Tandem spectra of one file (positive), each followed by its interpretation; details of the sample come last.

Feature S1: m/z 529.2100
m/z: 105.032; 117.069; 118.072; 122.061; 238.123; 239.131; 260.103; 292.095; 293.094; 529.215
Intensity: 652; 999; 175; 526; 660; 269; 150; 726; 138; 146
annotation: -; -; -; C7H8NO+ from *NC(=O)c1ccccc1; -; -; C16H15NNaO+; -; -; C32H30N2NaO4+ (precursor)
What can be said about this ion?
[M+Na]+ of C32H30N2O4, probably Asperphenamate, O=C(NC(COC(=O)C(Cc1ccccc1)NC(=O)c1ccccc1)Cc1ccccc1)c1ccccc1. Class: Carboxylic acids and derivatives. (p = 0.83). Eluted at 353 s.
Chance of each structure for C32H30N2O4 [M+Na]+: Asperphenamate, O=C(NC(COC(=O)C(Cc1ccccc1)NC(=O)c1ccccc1)Cc1ccccc1)c1ccccc1, p=0.83 | none of these, p=0.17

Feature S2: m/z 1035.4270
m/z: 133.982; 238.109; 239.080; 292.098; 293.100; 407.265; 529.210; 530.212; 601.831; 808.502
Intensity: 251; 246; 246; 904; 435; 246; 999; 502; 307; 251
annotation: -; C12H16NO4+; -; -; -; -; -; -; -; -
Identity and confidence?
Ion formula C64H60N4NaO8+; adduct and structure open. A better scan would help confirm this. (p = 0.92). Eluted at 353 s.

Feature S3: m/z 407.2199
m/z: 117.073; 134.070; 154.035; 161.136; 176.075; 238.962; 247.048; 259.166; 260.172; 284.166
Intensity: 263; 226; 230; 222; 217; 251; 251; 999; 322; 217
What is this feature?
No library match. Candidate ion formulas, none certain: C18H35N2O6S+ 0.08. Eluted at 356 s.

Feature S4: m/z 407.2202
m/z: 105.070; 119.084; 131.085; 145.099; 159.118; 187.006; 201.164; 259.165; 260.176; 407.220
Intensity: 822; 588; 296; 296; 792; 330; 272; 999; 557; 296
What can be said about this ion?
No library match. Candidate ion formulas, none certain: C18H35N2O6S+ 0.12. Eluted at 360 s.

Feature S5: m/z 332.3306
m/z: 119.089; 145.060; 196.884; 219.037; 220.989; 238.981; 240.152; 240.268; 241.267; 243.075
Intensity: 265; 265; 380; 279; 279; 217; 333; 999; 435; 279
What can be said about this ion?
[M]+ of C23H42N; a weak lead is Benzyl-dimethyl-tetradecylammonium, CCCCCCCCCCCCCC[N+](C)(C)Cc1ccccc1 or something close to it. Some main peaks are unassigned, so the spectrum may be mixed. Eluted at 361 s.

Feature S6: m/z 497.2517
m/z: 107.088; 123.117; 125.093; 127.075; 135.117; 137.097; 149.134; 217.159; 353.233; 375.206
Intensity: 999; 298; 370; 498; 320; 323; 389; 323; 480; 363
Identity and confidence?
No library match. No formula scored well. By mass alone: 149.134 C11H17+, 107.088 C8H11+. Eluted at 363 s.

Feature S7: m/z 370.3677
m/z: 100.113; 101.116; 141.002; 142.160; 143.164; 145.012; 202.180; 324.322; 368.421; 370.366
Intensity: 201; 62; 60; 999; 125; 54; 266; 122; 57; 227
annotation: C6H14N+; -; -; C9H20N+; -; -; C11H24NO2+ loss of C12H24; -; -; C23H48NO2+ (precursor)
What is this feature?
Tentative composition C23H48NO2+. (p = 0.84). Eluted at 366 s.

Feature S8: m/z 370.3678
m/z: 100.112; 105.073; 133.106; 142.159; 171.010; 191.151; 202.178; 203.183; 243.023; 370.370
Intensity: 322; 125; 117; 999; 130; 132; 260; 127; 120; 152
annotation: C6H14N+; -; -; C9H20N+; -; -; C11H24NO2+ loss of C12H24; -; -; C23H48NO2+ (precursor)
Best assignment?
Tentative composition C23H48NO2+. (p = 0.82). Eluted at 369 s.

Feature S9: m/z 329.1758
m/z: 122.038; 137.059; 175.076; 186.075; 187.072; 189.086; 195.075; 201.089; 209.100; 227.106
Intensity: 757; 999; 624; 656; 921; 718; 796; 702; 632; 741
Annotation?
Likely formula C20H24O4 ([M+H]+, ion C20H25O4+). Some main peaks are unassigned, so the spectrum may be mixed. Eluted at 370 s.

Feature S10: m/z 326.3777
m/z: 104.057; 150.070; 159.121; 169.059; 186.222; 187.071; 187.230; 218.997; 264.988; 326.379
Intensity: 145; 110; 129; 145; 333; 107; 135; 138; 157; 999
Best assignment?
[M]+ of C22H48N; a weak lead is Didecyl-dimethylammonium, CCCCCCCCCC[N+](C)(C)CCCCCCCCCC or something close to it. Eluted at 373 s.

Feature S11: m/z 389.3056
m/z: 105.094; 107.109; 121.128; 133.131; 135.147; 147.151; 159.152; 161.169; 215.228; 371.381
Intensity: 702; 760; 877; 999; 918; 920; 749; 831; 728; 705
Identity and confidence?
Ion formula C25H41O3+; adduct and structure open. A better scan would help confirm this. Some main peaks are unassigned, so the spectrum may be mixed. Eluted at 376 s.

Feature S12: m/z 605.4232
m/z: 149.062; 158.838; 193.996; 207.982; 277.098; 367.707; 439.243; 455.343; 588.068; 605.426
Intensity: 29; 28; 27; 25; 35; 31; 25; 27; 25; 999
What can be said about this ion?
Tentative composition C30H62NaO10+. This ion alone may not settle the call. Eluted at 381 s.

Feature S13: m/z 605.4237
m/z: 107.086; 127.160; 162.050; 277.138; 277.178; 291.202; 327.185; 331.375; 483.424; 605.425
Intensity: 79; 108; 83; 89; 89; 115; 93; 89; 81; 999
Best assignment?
Tentative composition C30H62NaO10+. This ion alone may not settle the call. Eluted at 382 s.

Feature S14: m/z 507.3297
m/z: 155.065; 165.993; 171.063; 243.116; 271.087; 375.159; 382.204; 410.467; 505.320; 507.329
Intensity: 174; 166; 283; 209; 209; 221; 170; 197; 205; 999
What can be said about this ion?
Tentative composition C29H47O7+. A better scan would help confirm this. Some main peaks are unassigned, so the spectrum may be mixed. Eluted at 383 s.

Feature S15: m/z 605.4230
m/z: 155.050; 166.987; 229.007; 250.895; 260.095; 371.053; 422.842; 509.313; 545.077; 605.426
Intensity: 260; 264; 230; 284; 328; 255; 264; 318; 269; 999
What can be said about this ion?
Tentative composition C30H62NaO10+. This ion alone may not settle the call. Some main peaks are unassigned, so the spectrum may be mixed. Eluted at 389 s.

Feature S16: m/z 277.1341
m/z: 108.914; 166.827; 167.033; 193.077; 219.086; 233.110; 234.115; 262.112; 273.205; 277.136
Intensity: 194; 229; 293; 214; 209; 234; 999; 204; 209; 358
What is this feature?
Tentative composition C18H17N2O+. Some main peaks are unassigned, so the spectrum may be mixed. Eluted at 394 s.

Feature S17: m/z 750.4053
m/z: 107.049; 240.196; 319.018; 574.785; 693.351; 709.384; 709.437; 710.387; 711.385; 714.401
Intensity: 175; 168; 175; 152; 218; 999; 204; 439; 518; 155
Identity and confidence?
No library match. Candidate ion formulas, none certain: C39H60NO13+ 0.13. Eluted at 402 s.

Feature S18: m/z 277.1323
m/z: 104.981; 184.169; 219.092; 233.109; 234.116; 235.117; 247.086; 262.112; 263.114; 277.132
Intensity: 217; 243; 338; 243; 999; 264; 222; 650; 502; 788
annotation: -; -; C15H11N2+ loss of C3H6O; C16H13N2+ loss of C2H4O; -; -; C16H11N2O+ loss of C2H6; -; -; C18H17N2O+ (precursor)
Annotation?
Ion formula C18H17N2O+; adduct and structure open. A better scan would help confirm this. (p = 0.96). Eluted at 413 s.

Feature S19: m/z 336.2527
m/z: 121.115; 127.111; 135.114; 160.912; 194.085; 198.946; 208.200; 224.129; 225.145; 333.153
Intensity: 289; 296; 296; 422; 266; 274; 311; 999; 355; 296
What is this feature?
Ion formula C20H34NO3+; adduct and structure open. A better scan would help confirm this. Some main peaks are unassigned, so the spectrum may be mixed. Eluted at 428 s.

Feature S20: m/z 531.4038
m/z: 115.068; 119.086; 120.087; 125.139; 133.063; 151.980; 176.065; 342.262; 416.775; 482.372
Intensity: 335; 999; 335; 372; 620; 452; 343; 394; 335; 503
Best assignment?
Tentative composition C33H55O5+. A better scan would help confirm this. Some main peaks are unassigned, so the spectrum may be mixed. Eluted at 428 s.

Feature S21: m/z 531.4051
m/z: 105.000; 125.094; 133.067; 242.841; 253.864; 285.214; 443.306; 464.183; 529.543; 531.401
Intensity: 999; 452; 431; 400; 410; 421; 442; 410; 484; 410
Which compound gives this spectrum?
Tentative composition C33H55O5+. A better scan would help confirm this. Some main peaks are unassigned, so the spectrum may be mixed. Eluted at 431 s.

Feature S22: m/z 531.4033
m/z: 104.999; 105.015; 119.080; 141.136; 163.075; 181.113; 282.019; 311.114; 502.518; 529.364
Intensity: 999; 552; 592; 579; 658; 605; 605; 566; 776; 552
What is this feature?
Tentative composition C33H55O5+. A better scan would help confirm this. Some main peaks are unassigned, so the spectrum may be mixed. Eluted at 432 s.

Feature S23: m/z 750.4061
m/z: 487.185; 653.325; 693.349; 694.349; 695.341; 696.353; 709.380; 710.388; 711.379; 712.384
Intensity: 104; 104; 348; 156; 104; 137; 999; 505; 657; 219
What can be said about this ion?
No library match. Candidate ion formulas, none certain: C39H60NO13+ 0.20. Eluted at 434 s.

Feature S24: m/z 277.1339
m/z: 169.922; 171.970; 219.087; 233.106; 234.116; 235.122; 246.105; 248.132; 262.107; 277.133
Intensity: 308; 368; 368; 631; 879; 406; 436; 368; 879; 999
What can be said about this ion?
Ion formula C18H17N2O+; adduct and structure open. Eluted at 442 s.

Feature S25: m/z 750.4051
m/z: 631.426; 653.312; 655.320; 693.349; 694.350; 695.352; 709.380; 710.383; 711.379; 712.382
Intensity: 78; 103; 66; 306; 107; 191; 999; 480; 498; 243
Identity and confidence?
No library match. Candidate ion formulas, none certain: C39H60NO13+ 0.20. Eluted at 447 s.

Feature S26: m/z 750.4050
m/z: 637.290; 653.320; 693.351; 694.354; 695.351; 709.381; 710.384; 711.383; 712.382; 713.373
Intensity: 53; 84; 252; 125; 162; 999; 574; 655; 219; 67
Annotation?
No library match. Candidate ion formulas, none certain: C39H60NO13+ 0.20. Eluted at 449 s.

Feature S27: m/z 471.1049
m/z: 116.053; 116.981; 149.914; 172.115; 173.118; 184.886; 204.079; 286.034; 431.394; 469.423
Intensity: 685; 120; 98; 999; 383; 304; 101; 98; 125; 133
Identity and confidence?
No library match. Candidate ion formulas, none certain: C19H23N2O10S+ 0.16. Eluted at 468 s.

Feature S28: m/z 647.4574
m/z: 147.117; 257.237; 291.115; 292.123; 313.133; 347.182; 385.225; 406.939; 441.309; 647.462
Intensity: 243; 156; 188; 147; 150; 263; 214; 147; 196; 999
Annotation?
Ion formula C42H64O3P+; adduct and structure open. A better scan would help confirm this. Eluted at 468 s.

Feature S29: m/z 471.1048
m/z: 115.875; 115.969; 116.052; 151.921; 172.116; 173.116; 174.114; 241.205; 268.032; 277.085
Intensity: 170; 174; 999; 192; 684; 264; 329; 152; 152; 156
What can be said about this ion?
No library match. Candidate ion formulas, none certain: C19H23N2O10S+ 0.15. Eluted at 469 s.

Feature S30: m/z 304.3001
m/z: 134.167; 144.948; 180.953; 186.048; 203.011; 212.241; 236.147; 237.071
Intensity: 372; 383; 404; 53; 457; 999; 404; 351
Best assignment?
Tentative composition C21H38N+. Some main peaks are unassigned, so the spectrum may be mixed. Eluted at 471 s.

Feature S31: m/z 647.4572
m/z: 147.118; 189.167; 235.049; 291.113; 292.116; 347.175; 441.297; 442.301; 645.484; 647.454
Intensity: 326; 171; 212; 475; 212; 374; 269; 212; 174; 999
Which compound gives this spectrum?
Ion formula C42H64O3P+; adduct and structure open. A better scan would help confirm this. Eluted at 473 s.

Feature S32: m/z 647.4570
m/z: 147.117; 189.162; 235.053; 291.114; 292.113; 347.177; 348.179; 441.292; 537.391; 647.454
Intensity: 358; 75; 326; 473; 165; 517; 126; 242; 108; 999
annotation: C11H15+; -; -; C16H20O3P+; -; -; -; -; -; C42H64O3P+ (precursor)
Which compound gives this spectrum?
[M+H]+ of C42H63O3P; best candidate, uncertain: Irgafos 168, CC(C)(C)c1ccc(OP(Oc2ccc(C(C)(C)C)cc2C(C)(C)C)Oc2ccc(C(C)(C)C)cc2C(C)(C)C)c(C(C)(C)C)c1. Class: Benzene and substituted derivatives. (p = 0.65). Eluted at 474 s.
Chance of each structure for C42H63O3P [M+H]+: Irgafos 168, CC(C)(C)c1ccc(OP(Oc2ccc(C(C)(C)C)cc2C(C)(C)C)Oc2ccc(C(C)(C)C)cc2C(C)(C)C)c(C(C)(C)C)c1, p=0.65 | tris[2-tert-butyl-4-(2-methylpropyl)phenyl] phosphite, CC(C)Cc1ccc(OP(Oc2ccc(CC(C)C)cc2C(C)(C)C)Oc2ccc(CC(C)C)cc2C(C)(C)C)c(C(C)(C)C)c1, p=0.03 | none of these, p=0.32

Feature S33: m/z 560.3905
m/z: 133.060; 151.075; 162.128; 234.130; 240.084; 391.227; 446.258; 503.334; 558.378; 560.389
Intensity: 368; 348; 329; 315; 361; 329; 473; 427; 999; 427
annotation: -; -; C11H16N+; C17H16N+; -; -; C23H37NNaO6+ loss of C8H18; C28H48NaO6+ loss of C3H7N; -; C31H55NNaO6+ (precursor)
Which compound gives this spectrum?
Likely formula C31H55NO6 ([M+Na]+, ion C31H55NNaO6+). A better scan would help confirm this. (p = 0.75). Eluted at 478 s.

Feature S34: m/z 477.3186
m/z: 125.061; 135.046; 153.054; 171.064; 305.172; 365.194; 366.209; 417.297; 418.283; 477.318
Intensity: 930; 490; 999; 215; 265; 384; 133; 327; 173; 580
annotation: C7H9O2+; C8H7O2+; -; -; C16H26NaO4+ loss of C10H20O2; C18H30NaO6+ loss of C8H16; -; C24H42NaO4+ loss of C2H4O2; -; C26H46NaO6+ (precursor)
Which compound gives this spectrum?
Likely formula C26H46O6 ([M+Na]+, ion C26H46NaO6+). A better scan would help confirm this. (p = 0.84). Eluted at 482 s.

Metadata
Mass spectrometer: maXis
Run type: standard
Method: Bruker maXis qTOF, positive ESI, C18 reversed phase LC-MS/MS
Material: natural product library compound MLS000736760
Data set: NIH Natural Products Library
Accession: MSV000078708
